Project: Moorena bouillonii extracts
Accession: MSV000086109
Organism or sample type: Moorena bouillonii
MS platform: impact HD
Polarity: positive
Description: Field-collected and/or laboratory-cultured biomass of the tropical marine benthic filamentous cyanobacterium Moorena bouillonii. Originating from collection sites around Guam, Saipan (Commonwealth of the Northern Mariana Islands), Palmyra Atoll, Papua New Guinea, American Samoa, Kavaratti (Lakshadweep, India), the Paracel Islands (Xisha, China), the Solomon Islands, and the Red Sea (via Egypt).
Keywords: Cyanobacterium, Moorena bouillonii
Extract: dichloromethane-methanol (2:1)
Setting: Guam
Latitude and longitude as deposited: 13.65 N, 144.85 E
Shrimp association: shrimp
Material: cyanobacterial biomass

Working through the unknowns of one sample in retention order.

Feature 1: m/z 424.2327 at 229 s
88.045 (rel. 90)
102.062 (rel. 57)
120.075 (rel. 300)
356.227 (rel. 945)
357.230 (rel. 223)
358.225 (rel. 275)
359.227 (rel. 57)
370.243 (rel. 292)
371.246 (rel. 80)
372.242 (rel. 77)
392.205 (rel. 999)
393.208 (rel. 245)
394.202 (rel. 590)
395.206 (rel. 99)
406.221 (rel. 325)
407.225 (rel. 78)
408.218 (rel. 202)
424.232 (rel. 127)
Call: Precursor loses H2O to 406.221, CH4O to 392.205.

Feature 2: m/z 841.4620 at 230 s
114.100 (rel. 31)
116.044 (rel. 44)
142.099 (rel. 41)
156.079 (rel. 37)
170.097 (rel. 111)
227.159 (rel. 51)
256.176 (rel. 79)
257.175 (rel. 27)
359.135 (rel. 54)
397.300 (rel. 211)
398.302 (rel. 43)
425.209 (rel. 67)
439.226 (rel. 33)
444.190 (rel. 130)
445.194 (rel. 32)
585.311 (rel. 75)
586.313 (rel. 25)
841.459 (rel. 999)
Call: Fragments with one fitting formula: 170.097 C12H12N+.

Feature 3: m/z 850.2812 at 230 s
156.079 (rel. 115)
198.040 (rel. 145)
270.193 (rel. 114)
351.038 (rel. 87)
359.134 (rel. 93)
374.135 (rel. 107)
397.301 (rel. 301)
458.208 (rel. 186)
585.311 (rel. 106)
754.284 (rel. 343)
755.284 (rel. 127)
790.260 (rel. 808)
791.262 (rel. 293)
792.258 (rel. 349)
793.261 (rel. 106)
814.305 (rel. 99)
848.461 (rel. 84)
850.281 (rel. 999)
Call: Precursor loses HCl to 814.305, C2H4O2 to 790.260.

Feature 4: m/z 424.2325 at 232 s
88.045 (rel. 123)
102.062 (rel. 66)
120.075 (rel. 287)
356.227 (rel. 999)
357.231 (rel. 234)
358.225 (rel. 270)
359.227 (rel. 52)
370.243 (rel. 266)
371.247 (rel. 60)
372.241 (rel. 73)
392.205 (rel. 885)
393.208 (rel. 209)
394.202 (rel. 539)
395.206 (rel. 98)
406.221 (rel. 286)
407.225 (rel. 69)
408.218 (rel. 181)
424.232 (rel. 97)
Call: Precursor loses H2O to 406.221, CH4O to 392.205.

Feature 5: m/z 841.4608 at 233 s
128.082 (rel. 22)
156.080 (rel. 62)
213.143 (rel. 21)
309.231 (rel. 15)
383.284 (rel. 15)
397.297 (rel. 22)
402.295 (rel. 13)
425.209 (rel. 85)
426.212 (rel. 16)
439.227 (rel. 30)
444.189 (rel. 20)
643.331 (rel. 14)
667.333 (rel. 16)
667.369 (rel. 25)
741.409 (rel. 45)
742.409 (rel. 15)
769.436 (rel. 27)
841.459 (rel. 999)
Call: Fragments with one fitting formula: 128.082 C5H10N3O+.

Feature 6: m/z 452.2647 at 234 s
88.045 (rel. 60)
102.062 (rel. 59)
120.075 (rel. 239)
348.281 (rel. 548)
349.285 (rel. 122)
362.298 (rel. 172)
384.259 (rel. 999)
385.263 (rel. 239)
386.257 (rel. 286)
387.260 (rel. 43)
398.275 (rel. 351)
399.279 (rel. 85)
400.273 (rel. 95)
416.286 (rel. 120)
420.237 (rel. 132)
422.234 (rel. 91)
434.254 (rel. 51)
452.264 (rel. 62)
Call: Precursor loses CH4O to 420.237, HCl to 416.286.

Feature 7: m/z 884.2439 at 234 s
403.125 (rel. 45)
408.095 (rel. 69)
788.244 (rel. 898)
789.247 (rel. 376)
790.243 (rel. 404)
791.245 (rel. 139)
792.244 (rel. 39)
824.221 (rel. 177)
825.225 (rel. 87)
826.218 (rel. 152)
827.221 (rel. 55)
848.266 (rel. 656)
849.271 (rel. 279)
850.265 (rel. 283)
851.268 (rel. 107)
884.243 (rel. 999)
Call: Precursor loses HCl to 848.266, C2H4O2 to 824.221.

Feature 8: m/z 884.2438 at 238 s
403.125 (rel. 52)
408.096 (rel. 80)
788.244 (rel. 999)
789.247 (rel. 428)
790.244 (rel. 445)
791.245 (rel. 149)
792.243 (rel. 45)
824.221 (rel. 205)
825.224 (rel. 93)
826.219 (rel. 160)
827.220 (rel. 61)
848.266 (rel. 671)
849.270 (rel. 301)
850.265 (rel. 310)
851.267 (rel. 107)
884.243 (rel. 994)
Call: Precursor loses HCl to 848.266, C2H4O2 to 824.221.
